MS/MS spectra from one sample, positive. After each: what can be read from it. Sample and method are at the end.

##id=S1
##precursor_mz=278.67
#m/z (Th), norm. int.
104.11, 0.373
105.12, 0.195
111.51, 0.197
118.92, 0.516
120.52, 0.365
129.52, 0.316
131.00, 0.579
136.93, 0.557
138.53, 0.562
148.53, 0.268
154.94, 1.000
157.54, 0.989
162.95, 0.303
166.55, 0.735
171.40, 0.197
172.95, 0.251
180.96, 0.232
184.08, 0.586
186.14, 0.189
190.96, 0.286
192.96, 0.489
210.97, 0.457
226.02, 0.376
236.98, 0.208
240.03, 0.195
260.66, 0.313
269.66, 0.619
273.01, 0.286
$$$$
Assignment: Likely inorganic or metal-containing ion. This scan alone may not settle the call. Confidence 0.75. RT 382 s.

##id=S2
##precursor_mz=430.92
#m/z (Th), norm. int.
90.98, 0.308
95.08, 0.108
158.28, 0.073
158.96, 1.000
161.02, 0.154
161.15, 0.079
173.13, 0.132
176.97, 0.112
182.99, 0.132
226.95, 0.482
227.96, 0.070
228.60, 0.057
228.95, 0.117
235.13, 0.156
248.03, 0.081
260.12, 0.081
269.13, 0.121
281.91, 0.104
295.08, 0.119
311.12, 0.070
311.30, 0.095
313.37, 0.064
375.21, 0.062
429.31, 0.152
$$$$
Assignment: Likely inorganic or metal-containing ion. This scan alone may not settle the call. Confidence 0.59. RT 584 s.

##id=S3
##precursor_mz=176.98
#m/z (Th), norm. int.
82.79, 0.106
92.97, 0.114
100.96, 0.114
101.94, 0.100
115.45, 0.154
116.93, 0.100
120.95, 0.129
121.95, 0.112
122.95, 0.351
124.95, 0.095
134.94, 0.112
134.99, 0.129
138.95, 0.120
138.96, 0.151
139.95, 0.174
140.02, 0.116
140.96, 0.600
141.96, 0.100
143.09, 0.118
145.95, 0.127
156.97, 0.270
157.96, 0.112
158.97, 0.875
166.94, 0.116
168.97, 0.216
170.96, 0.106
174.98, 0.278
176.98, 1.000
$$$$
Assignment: Likely inorganic or metal-containing ion. This scan alone may not settle the call. Confidence 0.76. RT 292 s.

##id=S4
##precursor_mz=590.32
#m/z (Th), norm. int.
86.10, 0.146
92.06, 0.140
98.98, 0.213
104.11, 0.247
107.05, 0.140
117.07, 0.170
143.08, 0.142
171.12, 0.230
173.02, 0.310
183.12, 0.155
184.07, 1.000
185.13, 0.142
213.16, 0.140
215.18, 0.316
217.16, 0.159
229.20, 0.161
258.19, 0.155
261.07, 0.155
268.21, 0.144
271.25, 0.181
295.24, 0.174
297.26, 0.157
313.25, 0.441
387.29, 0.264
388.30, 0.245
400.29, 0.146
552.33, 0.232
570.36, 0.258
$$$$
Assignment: Ion formula probably C28H49NO10P+. This scan alone may not settle the call. Confidence 0.57. RT 340 s.

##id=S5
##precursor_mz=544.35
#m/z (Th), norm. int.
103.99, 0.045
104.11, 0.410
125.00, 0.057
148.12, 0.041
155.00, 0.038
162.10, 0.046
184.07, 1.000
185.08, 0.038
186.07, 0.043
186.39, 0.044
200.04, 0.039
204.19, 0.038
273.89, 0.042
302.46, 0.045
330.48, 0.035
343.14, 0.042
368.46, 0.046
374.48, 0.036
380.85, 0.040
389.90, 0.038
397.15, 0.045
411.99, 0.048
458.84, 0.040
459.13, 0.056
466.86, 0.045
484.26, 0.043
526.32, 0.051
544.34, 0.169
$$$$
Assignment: Ion formula probably C28H51NO7P+. This scan alone may not settle the call. Confidence 0.87. RT 365 s.

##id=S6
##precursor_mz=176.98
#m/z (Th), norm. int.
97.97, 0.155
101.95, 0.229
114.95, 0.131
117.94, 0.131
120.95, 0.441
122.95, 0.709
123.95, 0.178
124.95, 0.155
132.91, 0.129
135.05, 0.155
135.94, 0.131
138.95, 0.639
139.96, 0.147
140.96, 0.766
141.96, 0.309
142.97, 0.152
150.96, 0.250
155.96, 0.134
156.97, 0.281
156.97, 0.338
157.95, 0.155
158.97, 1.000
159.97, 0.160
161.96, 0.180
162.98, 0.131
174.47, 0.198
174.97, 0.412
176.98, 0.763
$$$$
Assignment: Likely inorganic or metal-containing ion. This scan alone may not settle the call. Confidence 0.65. RT 225 s.

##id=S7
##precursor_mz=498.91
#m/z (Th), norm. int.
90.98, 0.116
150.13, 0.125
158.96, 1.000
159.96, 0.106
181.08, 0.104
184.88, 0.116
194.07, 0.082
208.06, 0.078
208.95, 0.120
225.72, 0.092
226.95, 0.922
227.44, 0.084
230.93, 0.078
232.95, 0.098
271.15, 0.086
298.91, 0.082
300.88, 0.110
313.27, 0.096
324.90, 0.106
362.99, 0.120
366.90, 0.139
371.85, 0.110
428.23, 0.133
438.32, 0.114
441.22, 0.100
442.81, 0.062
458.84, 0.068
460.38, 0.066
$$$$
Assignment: Likely inorganic or metal-containing ion. This scan alone may not settle the call. Confidence 0.67. RT 585 s.

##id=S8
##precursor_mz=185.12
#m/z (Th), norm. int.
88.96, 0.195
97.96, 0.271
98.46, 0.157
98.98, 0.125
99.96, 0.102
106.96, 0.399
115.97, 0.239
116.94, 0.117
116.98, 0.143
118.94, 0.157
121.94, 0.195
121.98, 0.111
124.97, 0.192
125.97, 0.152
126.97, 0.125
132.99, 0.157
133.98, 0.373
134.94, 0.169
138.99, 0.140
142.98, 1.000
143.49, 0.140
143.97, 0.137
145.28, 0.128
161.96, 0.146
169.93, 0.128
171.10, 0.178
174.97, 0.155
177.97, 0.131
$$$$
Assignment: Ion formula probably C10H17O3+. The call may need more than this one scan. RT 204 s.

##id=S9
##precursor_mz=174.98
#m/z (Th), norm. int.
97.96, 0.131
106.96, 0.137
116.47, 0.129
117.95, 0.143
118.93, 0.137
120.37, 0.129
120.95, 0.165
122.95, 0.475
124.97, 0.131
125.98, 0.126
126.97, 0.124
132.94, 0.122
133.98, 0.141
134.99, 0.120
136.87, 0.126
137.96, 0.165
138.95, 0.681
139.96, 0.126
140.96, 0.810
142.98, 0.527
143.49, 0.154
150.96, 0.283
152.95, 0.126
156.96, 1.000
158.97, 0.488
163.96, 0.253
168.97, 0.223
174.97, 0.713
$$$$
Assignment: Likely inorganic or metal-containing ion. This scan alone may not settle the call. Confidence 0.61. RT 200 s.

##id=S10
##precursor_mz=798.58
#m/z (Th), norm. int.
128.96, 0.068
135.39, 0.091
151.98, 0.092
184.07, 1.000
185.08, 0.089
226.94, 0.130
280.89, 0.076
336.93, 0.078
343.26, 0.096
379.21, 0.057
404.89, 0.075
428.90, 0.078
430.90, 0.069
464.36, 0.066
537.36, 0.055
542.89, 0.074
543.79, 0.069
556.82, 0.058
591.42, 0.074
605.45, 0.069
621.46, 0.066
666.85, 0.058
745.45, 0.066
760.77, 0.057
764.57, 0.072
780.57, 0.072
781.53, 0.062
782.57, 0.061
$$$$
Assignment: Ion formula probably C44H81NO9P+. This scan alone may not settle the call. Confidence 0.71. RT 548 s.

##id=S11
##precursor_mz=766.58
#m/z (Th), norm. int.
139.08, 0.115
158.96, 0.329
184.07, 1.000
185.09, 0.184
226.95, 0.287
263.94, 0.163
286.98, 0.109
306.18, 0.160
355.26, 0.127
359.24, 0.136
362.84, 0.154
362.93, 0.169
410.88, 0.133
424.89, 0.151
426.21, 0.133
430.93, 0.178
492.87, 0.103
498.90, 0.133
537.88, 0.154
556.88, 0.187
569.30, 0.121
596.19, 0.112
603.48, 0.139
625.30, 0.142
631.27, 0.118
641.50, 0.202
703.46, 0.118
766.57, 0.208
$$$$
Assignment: Ion formula probably C44H81NO7P+. This scan alone may not settle the call. RT 544 s.

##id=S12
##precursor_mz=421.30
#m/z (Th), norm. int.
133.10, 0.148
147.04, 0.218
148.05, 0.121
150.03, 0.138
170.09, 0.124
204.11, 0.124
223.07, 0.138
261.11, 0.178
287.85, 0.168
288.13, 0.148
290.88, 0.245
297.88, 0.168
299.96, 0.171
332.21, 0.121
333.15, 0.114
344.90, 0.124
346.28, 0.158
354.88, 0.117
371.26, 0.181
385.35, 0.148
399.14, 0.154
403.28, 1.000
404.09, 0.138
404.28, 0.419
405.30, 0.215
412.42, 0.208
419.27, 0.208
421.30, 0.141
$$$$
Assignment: Ion formula probably C25H41O5+. This scan alone may not settle the call. RT 441 s.

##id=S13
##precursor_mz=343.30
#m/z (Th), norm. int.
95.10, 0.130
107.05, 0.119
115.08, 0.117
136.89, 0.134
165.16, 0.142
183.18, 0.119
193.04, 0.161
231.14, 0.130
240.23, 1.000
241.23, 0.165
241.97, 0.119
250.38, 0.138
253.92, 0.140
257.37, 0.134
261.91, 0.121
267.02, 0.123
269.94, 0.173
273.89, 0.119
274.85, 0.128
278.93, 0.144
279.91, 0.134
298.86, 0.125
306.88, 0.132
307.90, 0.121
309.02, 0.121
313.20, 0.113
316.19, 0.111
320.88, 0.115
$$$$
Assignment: Ion formula probably C19H39N2O3+. This scan alone may not settle the call. RT 305 s.

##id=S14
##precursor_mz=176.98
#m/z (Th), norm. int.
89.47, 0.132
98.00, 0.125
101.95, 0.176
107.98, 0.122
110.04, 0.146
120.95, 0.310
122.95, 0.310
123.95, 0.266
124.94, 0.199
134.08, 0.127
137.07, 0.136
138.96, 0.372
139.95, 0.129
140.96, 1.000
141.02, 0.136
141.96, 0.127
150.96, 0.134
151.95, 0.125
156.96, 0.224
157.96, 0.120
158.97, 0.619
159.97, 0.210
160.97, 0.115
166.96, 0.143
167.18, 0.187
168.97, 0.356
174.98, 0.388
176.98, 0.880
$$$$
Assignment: Likely inorganic or metal-containing ion. This scan alone may not settle the call. Confidence 0.73. RT 188 s.

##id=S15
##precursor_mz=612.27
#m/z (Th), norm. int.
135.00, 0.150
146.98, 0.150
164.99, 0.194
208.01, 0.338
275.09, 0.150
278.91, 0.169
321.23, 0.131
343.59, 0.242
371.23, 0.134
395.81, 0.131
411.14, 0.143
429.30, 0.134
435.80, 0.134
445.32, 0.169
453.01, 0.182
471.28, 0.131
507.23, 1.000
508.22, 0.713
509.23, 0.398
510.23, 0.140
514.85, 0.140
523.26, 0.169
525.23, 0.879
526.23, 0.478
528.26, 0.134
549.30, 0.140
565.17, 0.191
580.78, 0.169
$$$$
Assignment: A weak lead: LPS 22:4, C28H48NO9P, [M+K]+. This ion alone may not settle the call. Confidence 0.66. RT 392 s.

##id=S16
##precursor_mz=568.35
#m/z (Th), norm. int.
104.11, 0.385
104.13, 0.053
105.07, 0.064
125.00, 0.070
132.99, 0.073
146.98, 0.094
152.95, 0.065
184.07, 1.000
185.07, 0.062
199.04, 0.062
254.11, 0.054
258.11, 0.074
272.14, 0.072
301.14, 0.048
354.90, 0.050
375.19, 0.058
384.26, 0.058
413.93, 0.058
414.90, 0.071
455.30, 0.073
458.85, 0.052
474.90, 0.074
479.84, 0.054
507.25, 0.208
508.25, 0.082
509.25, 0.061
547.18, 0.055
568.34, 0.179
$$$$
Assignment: Likely the lipid LPC 22:6 (C30H50NO7P, [M+H]+). This scan alone may not settle the call. Confidence 0.77. RT 367 s.

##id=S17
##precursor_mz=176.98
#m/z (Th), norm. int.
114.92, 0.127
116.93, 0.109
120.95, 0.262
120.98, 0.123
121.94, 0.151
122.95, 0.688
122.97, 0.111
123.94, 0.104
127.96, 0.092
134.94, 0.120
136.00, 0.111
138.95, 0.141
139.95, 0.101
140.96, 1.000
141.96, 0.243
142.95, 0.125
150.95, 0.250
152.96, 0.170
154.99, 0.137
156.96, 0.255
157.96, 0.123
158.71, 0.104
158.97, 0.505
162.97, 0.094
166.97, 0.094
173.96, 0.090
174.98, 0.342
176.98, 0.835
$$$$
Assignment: Likely inorganic or metal-containing ion. This scan alone may not settle the call. Confidence 0.75. RT 257 s.

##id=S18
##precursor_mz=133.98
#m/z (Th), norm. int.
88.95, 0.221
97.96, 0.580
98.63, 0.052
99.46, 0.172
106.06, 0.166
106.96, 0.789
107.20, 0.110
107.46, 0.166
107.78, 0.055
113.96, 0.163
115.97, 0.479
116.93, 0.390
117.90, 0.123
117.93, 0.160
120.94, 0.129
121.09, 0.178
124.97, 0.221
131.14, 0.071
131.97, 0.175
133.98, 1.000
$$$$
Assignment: Likely inorganic or metal-containing ion. This scan alone may not settle the call. Confidence 0.72. RT 164 s.

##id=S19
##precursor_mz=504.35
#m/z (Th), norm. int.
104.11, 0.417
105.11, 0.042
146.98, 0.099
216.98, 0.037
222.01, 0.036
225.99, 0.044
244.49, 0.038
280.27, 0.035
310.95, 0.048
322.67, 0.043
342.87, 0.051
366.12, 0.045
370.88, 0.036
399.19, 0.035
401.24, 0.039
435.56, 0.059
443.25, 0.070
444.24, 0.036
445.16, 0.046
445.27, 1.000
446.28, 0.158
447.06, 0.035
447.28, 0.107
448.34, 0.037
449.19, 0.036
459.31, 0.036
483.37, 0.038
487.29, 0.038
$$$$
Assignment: Ion formula probably C26H51NO6P+. This scan alone may not settle the call. Confidence 0.62. RT 384 s.

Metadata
Organism: Acropora yongei
Acquired on: maXis
Run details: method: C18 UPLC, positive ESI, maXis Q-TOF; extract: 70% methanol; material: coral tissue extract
Data set: Coral response to environmental and endogenous stimuli
Keywords: coral, bleaching, growth, ontogeny
Repository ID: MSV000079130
